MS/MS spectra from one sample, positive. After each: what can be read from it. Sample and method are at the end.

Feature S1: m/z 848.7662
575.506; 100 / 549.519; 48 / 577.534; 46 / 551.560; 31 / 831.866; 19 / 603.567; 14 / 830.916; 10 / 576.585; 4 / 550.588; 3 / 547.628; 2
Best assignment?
Ion formula C53H102NO6+; adduct and structure open. A better scan would help confirm this. tR 77.8 min.

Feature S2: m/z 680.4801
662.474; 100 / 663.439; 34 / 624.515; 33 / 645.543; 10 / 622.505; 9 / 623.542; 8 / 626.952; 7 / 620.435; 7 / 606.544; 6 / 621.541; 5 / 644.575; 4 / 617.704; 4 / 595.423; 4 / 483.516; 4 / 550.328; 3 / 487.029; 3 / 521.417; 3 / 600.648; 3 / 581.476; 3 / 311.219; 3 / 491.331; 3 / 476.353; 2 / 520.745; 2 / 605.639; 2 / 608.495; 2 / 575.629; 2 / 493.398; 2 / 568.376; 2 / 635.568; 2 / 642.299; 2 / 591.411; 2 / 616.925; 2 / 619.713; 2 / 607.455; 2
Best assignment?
Tentative composition C42H67NO4P+. Another ion of the same compound would help confirm this. tR 80.6 min.

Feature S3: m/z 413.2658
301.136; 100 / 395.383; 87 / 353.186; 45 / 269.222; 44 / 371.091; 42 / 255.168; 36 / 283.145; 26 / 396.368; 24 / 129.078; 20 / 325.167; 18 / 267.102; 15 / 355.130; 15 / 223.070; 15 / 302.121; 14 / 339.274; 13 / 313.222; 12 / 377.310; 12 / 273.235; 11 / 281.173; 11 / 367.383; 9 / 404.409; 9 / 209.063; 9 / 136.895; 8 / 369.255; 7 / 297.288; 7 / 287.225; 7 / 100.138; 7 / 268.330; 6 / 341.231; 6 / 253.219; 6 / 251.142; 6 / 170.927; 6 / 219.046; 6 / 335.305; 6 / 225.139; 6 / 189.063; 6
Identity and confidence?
Tentative composition C24H38NaO4+. tR 84.6 min.

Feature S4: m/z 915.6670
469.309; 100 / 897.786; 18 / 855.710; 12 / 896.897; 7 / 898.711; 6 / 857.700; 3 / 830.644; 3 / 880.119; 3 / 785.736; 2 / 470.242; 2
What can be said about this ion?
Tentative composition C56H92NaO8+. Confidence 0.54. tR 83.6 min.

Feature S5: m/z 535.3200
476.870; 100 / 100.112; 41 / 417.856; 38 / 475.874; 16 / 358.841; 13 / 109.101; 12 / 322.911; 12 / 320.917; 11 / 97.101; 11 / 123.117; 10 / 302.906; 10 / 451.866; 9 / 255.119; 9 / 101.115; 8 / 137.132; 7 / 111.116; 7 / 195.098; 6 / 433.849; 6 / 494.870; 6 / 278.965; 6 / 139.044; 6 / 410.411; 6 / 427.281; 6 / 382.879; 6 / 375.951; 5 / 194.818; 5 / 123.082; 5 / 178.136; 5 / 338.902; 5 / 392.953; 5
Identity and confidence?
By mass alone: 137.132 C10H17+, 123.117 C9H15+, 111.116 C8H15+, 109.101 C8H13+, 100.112 C6H14N+, 97.101 C7H13+. tR 77.9 min.

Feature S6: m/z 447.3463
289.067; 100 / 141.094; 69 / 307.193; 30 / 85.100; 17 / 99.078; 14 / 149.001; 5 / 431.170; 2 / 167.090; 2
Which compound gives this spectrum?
Tentative composition C28H47O4+. Much of the strong signal is not assigned to this ion. tR 84.5 min.

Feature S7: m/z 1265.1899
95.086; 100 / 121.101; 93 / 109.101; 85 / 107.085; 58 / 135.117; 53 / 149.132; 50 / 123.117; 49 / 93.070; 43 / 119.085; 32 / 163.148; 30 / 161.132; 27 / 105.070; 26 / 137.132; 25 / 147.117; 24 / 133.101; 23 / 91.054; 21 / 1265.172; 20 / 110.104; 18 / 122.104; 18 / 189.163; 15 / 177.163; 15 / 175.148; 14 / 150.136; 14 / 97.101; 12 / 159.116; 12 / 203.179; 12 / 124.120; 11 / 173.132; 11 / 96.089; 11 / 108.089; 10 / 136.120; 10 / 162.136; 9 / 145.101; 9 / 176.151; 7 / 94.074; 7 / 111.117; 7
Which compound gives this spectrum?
By mass alone: 173.132 C13H17+, 163.148 C12H19+, 161.132 C12H17+, 159.116 C12H15+, 149.132 C11H17+, 147.117 C11H15+, 145.101 C11H13+, 137.132 C10H17+, 135.117 C10H15+, 133.101 C10H13+, 123.117 C9H15+, 121.101 C9H13+, 119.085 C9H11+, 111.117 C8H15+, 109.101 C8H13+, 107.085 C8H11+, 105.070 C8H9+, 97.101 C7H13+, 95.086 C7H11+, 93.070 C7H9+, 91.054 C7H7+. tR 74.5 min.

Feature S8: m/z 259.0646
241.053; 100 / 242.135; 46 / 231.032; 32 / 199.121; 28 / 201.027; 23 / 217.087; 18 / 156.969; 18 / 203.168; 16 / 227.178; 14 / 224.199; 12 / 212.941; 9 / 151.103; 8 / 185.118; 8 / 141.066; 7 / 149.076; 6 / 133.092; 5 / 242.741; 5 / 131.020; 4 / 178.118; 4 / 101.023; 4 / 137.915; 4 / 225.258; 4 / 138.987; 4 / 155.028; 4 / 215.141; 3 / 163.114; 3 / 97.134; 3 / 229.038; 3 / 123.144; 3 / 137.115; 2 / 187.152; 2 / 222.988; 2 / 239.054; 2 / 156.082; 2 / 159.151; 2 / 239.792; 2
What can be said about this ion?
Neutral losses: H2O to 241.053. tR 81.8 min.

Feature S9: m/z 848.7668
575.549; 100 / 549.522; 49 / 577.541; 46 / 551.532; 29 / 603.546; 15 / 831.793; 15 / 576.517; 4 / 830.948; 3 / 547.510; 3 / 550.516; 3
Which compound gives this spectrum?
Tentative composition C53H102NO6+. tR 75.2 min.

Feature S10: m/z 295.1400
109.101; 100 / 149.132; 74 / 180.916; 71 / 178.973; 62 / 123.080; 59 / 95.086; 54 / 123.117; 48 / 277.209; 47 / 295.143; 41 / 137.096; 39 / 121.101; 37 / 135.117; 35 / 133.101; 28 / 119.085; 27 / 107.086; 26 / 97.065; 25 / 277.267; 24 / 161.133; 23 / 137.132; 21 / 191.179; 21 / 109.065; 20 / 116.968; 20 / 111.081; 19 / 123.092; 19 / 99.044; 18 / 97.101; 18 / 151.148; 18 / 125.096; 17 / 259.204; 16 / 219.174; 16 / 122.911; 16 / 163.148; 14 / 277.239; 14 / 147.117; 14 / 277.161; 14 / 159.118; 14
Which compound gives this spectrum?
By mass alone: 163.148 C12H19+, 161.133 C12H17+, 149.132 C11H17+, 147.117 C11H15+, 137.132 C10H17+, 137.096 C9H13O+, 135.117 C10H15+, 133.101 C10H13+, 125.096 C8H13O+, 123.117 C9H15+, 123.092 C7H11N2+, 123.080 C8H11O+, 121.101 C9H13+, 119.085 C9H11+, 111.081 C7H11O+, 109.101 C8H13+, 107.086 C8H11+, 99.044 C5H7O2+, 97.101 C7H13+, 97.065 C6H9O+, 95.086 C7H11+. tR 75.5 min.

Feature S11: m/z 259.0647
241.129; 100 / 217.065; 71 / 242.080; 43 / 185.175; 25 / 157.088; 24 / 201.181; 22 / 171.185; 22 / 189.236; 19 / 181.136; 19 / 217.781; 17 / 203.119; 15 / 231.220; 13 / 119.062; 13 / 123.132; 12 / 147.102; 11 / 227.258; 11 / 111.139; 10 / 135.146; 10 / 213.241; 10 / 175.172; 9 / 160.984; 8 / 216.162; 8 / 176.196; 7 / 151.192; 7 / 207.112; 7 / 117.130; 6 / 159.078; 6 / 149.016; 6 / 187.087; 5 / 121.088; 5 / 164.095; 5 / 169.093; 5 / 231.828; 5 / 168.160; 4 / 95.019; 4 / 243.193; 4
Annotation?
Unassigned. tR 78.8 min.

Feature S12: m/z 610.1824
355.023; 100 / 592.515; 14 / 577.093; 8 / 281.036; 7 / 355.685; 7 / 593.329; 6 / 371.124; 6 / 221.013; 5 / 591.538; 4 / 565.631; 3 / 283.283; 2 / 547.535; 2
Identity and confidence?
Reads as siloxane background ion. A better scan would help confirm this. Confidence 0.93. tR 74.7 min.

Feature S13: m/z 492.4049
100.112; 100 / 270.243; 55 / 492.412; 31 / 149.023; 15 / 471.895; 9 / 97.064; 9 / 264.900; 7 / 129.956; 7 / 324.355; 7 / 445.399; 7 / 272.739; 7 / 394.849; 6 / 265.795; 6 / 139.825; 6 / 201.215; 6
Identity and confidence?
Ranked ion formulas (unconfirmed): C30H54NO4+, score 0.55. If right, neutral C30H53NO4, [M+H]+. Under C30H54NO4+: assigned ions: 270.243 C16H32NO2+, 149.023 C8H5O3+, 100.112 C6H14N+, 97.064 C6H9O+. tR 84.9 min.

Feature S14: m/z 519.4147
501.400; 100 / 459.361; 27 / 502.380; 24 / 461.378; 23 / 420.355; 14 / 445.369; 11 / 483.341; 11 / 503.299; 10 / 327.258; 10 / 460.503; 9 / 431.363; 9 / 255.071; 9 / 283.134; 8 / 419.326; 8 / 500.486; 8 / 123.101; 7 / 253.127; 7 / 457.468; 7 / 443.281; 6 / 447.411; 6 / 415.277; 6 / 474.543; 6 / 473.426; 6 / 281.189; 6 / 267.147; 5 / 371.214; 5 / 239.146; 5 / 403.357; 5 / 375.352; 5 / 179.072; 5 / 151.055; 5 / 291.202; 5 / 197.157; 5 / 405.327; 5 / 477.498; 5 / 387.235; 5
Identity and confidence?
Tentative composition C31H55N2O4+. tR 83.1 min.

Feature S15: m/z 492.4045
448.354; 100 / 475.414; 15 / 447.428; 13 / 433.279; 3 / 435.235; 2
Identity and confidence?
Ranked ion formulas (unconfirmed): C30H54NO4+, score 0.18. tR 78.1 min.

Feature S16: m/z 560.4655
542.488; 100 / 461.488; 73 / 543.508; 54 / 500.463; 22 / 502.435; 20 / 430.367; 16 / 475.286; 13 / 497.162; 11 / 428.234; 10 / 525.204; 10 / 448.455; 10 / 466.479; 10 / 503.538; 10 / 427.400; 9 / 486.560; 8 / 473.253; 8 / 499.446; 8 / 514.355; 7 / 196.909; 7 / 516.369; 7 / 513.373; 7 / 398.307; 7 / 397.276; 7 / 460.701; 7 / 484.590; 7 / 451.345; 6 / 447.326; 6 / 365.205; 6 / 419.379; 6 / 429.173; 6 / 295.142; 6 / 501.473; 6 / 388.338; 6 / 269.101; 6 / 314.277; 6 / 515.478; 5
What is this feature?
Tentative composition C35H62NO4+. A better scan would help confirm this. Much of the strong signal is not assigned to this ion. tR 85.6 min.

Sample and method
Source: Mus musculus
Instrument: LTQ Orbitrap Velos
Material: lung
Time: 2 days
Method: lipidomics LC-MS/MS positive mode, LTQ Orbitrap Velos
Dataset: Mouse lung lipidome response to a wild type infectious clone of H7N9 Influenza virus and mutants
